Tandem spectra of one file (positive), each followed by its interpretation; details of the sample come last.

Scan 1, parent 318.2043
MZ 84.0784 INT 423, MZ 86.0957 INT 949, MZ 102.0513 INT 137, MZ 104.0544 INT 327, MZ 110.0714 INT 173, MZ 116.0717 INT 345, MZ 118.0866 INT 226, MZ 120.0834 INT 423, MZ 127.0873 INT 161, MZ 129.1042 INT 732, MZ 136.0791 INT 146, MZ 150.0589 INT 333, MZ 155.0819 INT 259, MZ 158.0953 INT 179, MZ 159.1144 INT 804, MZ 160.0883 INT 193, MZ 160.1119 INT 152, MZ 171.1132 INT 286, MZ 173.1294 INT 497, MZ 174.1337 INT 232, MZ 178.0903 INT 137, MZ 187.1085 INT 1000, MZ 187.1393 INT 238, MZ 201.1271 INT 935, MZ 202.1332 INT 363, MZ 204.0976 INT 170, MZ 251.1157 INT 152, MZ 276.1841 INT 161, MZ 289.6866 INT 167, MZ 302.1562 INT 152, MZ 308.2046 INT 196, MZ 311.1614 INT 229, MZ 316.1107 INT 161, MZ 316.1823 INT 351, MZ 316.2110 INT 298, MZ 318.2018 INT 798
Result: Tentative composition C14H28N3O5+. This scan alone may not settle the call. Retention time: 138 s.
Structure candidates for C14H27N3O5 [M+H]+, most likely first: Ser-Ile-Val, CCC(C)C(NC(=O)C(N)CO)C(=O)NC(C(=O)O)C(C)C, p=0.15; Leu-Ser-Val, CC(C)CC(N)C(=O)NC(CO)C(=O)NC(C(=O)O)C(C)C, p=0.07; Ile-Ser-Val, CCC(C)C(N)C(=O)NC(CO)C(=O)NC(C(=O)O)C(C)C, p=0.07; Ser-Leu-Val, CC(C)CC(NC(=O)C(N)CO)C(=O)NC(C(=O)O)C(C)C, p=0.05; something else, p=0.66

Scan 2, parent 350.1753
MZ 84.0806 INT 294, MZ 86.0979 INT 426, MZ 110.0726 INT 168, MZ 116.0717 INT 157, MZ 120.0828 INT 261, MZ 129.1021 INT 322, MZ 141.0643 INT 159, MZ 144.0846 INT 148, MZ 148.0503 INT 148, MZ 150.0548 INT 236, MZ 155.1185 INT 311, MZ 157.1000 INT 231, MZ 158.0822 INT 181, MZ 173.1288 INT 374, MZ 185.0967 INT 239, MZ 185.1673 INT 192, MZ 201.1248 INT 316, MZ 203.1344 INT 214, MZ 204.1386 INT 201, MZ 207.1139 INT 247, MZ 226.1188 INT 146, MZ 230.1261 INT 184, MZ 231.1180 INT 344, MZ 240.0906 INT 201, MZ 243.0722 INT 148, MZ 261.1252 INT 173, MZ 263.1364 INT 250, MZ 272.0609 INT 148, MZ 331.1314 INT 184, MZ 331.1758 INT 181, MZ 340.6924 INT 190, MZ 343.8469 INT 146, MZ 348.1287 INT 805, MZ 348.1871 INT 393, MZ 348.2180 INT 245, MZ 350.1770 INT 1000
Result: Likely formula C14H27N3O5S ([M+H]+, ion C14H28N3O5S+). Likely class: Carboxylic acids and derivatives. This scan alone may not settle the call. Retention time: 138 s.

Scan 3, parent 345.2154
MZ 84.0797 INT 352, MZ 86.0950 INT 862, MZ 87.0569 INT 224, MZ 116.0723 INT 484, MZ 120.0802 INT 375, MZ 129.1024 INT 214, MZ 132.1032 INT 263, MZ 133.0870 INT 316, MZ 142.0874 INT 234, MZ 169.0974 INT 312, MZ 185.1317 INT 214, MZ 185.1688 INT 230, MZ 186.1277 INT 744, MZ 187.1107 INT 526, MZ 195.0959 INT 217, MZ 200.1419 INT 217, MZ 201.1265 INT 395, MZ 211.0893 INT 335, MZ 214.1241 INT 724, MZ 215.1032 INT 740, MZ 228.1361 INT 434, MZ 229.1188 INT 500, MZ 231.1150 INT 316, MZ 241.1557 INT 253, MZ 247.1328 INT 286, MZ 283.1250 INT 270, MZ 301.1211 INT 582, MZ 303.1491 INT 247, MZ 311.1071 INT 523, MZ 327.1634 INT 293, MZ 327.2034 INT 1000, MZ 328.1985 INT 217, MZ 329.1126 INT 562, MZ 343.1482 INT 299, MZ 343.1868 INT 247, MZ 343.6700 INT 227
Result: Precursor loses H2O to 327.2034. Low-mass fragments fit 116.0723 C5H10NO2+, 87.0569 C3H7N2O+, 86.0950 C5H12N+, 84.0797 C5H10N+. Candidate ion formulas, none certain: C15H29N4O5+ 0.33. Retention time: 138 s.

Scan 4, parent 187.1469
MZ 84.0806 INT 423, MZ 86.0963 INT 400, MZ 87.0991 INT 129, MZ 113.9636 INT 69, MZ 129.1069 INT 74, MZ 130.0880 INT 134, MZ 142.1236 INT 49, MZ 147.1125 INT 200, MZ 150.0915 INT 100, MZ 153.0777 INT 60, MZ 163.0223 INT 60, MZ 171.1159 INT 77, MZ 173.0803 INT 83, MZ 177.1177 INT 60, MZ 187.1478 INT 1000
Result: No annotation. Retention time: 139 s.

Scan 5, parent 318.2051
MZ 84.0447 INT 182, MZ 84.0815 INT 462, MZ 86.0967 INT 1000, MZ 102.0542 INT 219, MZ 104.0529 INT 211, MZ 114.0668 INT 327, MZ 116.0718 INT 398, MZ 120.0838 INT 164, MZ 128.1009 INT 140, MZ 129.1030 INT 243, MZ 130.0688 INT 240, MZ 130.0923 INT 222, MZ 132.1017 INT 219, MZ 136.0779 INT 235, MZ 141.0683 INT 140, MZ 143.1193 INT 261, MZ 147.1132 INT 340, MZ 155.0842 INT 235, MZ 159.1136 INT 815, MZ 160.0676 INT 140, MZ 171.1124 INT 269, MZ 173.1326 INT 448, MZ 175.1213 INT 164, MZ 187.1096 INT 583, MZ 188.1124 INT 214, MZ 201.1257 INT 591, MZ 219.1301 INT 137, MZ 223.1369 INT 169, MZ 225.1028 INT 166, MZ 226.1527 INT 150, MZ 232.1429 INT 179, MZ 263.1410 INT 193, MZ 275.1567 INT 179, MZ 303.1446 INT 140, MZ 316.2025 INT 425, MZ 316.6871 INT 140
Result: Tentative composition C14H28N3O5+. Retention time: 139 s.
Structure candidates for C14H27N3O5 [M+H]+, most likely first: Ser-Val-Leu, CC(C)CC(NC(=O)C(NC(=O)C(N)CO)C(C)C)C(=O)O, p=0.05; Ser-Val-Ile, CCC(C)C(NC(=O)C(NC(=O)C(N)CO)C(C)C)C(=O)O, p=0.04; Ser-Leu-Val, CC(C)CC(NC(=O)C(N)CO)C(=O)NC(C(=O)O)C(C)C, p=0.03; Leu-Ser-Val, CC(C)CC(N)C(=O)NC(CO)C(=O)NC(C(=O)O)C(C)C, p=0.03; something else, p=0.85

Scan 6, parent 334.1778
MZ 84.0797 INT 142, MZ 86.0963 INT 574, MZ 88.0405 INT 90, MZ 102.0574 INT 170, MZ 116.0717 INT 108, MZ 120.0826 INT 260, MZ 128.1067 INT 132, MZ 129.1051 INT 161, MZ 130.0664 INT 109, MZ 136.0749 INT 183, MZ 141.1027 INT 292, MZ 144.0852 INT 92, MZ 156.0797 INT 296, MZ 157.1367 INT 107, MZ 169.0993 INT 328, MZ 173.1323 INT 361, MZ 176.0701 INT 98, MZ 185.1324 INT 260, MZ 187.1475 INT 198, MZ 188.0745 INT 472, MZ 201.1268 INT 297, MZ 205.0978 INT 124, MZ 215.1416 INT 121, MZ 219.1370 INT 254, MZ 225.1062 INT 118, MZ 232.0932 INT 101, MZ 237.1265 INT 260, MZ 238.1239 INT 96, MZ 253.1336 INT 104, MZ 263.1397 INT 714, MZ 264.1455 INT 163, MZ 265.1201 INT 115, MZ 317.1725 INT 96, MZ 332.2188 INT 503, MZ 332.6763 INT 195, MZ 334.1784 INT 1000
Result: Likely formula C17H23N3O4 ([M+H]+, ion C17H24N3O4+). This scan alone may not settle the call. Retention time: 140 s.

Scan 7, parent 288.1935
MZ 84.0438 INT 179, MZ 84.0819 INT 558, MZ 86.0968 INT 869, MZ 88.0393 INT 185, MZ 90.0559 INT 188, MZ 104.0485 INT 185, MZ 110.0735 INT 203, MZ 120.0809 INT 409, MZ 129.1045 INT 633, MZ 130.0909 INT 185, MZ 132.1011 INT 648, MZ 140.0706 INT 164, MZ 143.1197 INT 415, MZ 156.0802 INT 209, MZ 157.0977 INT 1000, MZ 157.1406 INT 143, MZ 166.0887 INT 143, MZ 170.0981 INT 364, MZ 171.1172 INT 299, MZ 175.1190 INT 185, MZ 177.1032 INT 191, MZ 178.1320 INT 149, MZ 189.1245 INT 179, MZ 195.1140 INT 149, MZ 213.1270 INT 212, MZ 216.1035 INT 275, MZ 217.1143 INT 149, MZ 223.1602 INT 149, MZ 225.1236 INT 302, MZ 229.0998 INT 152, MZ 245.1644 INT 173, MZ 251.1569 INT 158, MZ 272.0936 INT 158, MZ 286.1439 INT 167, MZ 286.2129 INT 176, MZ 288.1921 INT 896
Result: Likely formula C13H25N3O4 ([M+H]+, ion C13H26N3O4+). Retention time: 140 s.
Structure candidates for C13H25N3O4 [M+H]+, most likely first: Gly-Val-Ile, CCC(C)C(NC(=O)C(NC(=O)CN)C(C)C)C(=O)O, p=0.14; CCCCC(NC(=O)C(NC(N)=O)C(C)CC)C(=O)O, p=0.08; Gly-Ile-Val, CCC(C)C(NC(=O)CN)C(=O)NC(C(=O)O)C(C)C, p=0.05; Val-Gly-Leu, CC(C)CC(NC(=O)CNC(=O)C(N)C(C)C)C(=O)O, p=0.05; something else, p=0.68

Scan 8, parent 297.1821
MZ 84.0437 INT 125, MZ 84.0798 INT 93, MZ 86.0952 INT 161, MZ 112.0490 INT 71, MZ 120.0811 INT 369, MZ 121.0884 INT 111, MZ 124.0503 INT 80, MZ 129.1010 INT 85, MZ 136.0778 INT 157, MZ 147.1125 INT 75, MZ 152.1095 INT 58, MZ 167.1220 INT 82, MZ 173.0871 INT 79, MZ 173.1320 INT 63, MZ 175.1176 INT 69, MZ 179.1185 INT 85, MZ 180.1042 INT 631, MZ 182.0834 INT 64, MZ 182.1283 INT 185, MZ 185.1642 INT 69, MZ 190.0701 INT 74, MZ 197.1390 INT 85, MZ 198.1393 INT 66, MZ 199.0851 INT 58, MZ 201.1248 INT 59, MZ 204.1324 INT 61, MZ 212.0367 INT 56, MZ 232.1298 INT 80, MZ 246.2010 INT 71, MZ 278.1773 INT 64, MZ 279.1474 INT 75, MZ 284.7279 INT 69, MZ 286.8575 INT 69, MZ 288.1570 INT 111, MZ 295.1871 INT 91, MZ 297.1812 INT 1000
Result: Tentative composition C15H25N2O4+. This ion alone may not settle the call. Retention time: 142 s.

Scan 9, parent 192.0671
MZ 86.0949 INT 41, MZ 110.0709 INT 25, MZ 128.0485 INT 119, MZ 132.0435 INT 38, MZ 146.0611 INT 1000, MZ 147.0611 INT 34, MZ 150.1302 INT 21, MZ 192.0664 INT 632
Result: Precursor loses CH2O2 to 146.0611. Likely formula C10H9NO3 ([M+H]+, ion C10H10NO3+). This scan alone may not settle the call. Retention time: 142 s.
Structure candidates for C10H9NO3 [M+H]+, most likely first: (2-oxo-2,3-dihydro-1H-indol-3-yl)acetic acid, O=C(O)CC1C(O)=Nc2ccccc21, p=0.20; 3-oxo-2,4-dihydro-1H-quinoline-2-carboxylic acid, O=C(O)C1Nc2ccccc2CC1=O, p=0.06; 2-oxo-1,2,3,4-tetrahydroquinoline-4-carboxylic acid, O=C(O)C1CC(O)=Nc2ccccc21, p=0.03; 5-hydroxyindole-3-acetic acid, O=C(O)Cc1c[nH]c2ccc(O)cc12, p=0.03; something else, p=0.68

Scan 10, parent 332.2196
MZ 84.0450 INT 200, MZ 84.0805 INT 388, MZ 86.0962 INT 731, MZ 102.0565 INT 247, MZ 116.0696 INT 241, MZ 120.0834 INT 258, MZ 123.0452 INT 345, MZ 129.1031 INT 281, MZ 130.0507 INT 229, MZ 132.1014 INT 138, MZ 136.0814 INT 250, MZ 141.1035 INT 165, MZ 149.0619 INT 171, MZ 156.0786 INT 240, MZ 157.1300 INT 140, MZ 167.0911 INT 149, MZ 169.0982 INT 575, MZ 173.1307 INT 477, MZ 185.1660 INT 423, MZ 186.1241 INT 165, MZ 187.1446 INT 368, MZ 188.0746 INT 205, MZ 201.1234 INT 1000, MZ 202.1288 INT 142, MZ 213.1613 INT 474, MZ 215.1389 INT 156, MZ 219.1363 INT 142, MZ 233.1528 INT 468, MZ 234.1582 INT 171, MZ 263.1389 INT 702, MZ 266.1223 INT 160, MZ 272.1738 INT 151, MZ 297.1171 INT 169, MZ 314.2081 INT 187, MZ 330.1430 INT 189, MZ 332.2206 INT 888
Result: Precursor loses H2O to 314.2081. Tentative composition C15H30N3O5+. Retention time: 142 s.
Structure candidates for C15H29N3O5 [M+H]+, most likely first: Ser-Ile-Ile, CCC(C)C(NC(=O)C(NC(=O)C(N)CO)C(C)CC)C(=O)O, p=0.05; Leu-Val-Thr, CC(C)CC(N)C(=O)NC(C(=O)NC(C(=O)O)C(C)O)C(C)C, p=0.04; Thr-Val-Leu, CC(C)CC(NC(=O)C(NC(=O)C(N)C(C)O)C(C)C)C(=O)O, p=0.04; Ile-Ser-Ile, CCC(C)C(N)C(=O)NC(CO)C(=O)NC(C(=O)O)C(C)CC, p=0.03; something else, p=0.84

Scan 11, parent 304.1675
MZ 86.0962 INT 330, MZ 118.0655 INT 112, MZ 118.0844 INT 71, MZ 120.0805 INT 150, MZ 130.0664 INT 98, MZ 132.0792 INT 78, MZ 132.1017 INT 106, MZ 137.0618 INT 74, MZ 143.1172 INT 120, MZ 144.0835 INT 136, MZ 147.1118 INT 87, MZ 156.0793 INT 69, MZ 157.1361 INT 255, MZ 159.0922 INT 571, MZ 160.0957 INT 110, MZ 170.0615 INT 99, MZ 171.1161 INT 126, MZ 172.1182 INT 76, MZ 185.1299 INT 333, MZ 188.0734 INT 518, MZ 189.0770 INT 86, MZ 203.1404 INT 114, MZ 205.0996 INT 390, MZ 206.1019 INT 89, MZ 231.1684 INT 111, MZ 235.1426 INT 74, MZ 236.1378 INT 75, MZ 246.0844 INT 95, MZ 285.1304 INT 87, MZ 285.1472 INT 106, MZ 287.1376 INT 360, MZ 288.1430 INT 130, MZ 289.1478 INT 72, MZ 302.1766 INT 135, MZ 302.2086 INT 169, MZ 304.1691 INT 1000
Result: Likely Val-trp, CC(C)C(N)C(=O)NC(Cc1c[nH]c2ccccc12)C(=O)O or a close isomer (C16H21N3O3, [M+H]+). Retention time: 143 s.
Structure candidates for C16H21N3O3 [M+H]+, most likely first: tryptophylvaline, CC(C)C(NC(=O)C(N)Cc1c[nH]c2ccccc12)C(=O)O, p=0.11; Val-trp, CC(C)C(N)C(=O)NC(Cc1c[nH]c2ccccc12)C(=O)O, p=0.10; something else, p=0.79

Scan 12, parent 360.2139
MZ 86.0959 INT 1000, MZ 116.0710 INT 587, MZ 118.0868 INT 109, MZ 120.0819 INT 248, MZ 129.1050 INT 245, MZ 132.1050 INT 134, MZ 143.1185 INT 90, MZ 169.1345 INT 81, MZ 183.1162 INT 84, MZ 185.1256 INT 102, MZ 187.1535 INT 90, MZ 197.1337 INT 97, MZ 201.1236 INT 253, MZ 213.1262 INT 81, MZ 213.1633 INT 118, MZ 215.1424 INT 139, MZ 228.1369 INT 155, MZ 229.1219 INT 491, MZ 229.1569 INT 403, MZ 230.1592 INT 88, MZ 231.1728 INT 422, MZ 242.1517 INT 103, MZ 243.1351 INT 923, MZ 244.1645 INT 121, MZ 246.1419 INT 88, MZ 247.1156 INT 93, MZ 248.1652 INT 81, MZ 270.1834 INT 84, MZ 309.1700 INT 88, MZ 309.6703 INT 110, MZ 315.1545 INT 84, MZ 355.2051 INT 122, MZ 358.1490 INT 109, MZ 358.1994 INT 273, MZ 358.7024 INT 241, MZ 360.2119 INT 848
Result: Precursor loses C5H7NO3 to 231.1728. Likely formula C16H29N3O6 ([M+H]+, ion C16H30N3O6+). Retention time: 144 s.

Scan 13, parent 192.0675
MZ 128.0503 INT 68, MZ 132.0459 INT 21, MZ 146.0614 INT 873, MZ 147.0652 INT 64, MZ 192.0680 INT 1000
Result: Precursor loses CH2O2 to 146.0614. Likely formula C10H9NO3 ([M+H]+, ion C10H10NO3+). This scan alone may not settle the call. Retention time: 144 s.
Structure candidates for C10H9NO3 [M+H]+, most likely first: 5-hydroxyindole-3-acetic acid, O=C(O)Cc1c[nH]c2ccc(O)cc12, p=0.25; something else, p=0.75

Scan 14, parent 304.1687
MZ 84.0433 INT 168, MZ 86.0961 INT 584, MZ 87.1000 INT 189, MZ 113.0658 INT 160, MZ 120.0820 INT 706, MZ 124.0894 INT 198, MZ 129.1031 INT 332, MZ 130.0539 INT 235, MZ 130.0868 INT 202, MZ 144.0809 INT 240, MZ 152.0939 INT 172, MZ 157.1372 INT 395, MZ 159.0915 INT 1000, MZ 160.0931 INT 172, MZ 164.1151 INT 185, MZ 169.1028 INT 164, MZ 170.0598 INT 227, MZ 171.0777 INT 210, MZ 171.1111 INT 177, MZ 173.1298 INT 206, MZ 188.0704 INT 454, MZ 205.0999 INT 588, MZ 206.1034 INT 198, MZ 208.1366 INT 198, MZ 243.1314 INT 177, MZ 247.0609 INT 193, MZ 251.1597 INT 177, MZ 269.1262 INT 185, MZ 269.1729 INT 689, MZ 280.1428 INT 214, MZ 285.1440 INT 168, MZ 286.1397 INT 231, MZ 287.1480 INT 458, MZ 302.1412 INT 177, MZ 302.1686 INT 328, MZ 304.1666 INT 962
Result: Likely Val-trp, CC(C)C(N)C(=O)NC(Cc1c[nH]c2ccccc12)C(=O)O or a close isomer (C16H21N3O3, [M+H]+). Retention time: 146 s.
Structure candidates for C16H21N3O3 [M+H]+, most likely first: Val-trp, CC(C)C(N)C(=O)NC(Cc1c[nH]c2ccccc12)C(=O)O, p=0.22; 2-(2-aminopentanoylamino)-3-(1H-indol-3-yl)propanoic acid, CCCC(N)C(=O)NC(Cc1c[nH]c2ccccc12)C(=O)O, p=0.13; something else, p=0.65

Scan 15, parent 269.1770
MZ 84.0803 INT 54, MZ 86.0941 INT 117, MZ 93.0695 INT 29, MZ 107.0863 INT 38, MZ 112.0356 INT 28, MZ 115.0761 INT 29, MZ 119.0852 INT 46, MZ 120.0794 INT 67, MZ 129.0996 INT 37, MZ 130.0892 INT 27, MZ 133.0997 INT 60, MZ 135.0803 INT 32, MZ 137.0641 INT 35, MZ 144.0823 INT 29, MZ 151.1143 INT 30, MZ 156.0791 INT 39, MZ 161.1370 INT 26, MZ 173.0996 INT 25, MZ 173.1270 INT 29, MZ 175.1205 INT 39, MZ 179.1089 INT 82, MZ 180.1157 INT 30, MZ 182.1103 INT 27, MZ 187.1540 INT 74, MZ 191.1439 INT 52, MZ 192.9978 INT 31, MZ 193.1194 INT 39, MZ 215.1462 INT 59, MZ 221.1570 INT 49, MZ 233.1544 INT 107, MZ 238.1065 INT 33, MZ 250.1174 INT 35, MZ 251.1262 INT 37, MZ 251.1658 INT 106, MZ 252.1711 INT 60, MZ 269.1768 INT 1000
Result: Precursor loses H2O to 251.1658, 2 H2O to 233.1544, 3 H2O to 215.1462. Low-mass fragments fit 151.1143 C10H15O+, 84.0803 C5H10N+. Retention time: 146 s.

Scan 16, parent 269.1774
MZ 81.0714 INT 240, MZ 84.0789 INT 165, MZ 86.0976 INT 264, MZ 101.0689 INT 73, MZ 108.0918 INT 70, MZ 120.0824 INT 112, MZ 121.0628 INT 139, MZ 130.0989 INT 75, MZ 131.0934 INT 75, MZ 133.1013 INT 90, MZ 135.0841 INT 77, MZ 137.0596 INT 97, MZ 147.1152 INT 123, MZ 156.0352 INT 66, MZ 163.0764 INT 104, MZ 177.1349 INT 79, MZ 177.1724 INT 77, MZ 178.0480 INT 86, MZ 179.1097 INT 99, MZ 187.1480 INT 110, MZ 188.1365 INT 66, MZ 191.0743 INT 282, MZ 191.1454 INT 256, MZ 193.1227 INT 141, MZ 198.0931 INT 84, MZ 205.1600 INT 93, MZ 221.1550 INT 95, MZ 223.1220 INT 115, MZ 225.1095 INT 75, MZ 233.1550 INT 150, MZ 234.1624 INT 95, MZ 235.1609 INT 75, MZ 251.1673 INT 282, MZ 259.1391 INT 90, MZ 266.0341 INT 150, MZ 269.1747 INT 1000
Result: Precursor loses H2O to 251.1673, 2 H2O to 233.1550, CH2O2 + H2O to 205.1600. Low-mass fragments fit 86.0976 C5H12N+, 81.0714 C6H9+. Retention time: 148 s.

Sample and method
Species: Mus musculus
Acquired on: maXis
Preparation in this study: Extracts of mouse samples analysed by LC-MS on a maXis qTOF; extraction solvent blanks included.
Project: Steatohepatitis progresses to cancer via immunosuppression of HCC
Keywords: HCC, NAFLD, NASH
Accession: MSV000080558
